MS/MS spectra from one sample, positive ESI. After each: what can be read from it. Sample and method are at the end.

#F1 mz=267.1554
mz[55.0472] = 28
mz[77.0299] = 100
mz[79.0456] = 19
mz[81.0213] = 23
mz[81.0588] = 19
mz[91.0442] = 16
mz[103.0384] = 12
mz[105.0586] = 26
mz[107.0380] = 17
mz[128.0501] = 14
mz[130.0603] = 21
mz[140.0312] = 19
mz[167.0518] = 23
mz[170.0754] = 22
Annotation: Ion formula probably C15H23O4+. This scan alone may not settle the call. Some main peaks are unassigned, so the spectrum may be mixed. Eluted at 1.4 min.

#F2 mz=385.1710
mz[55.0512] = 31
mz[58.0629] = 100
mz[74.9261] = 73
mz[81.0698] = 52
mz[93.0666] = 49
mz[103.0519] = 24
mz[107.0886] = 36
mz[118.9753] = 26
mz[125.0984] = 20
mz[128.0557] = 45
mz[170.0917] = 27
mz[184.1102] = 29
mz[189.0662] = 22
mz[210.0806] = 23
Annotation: By mass alone: 81.0698 C6H9+. No formula scored well. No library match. Eluted at 1.5 min.

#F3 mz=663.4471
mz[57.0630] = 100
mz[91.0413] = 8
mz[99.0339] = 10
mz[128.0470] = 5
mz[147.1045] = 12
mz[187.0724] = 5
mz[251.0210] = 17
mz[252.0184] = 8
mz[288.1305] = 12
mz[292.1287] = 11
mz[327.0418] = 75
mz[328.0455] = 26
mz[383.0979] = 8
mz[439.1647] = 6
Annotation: Ion formula probably C42H64O4P+. This scan alone may not settle the call. Some main peaks are unassigned, so the spectrum may be mixed. Eluted at 1.6 min.

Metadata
Organism or sample type: Antarctic bacteria
MS platform: Agilent QTOF
Medium: ES
Treatment: sodium nitroprusside (SNP)
Dataset: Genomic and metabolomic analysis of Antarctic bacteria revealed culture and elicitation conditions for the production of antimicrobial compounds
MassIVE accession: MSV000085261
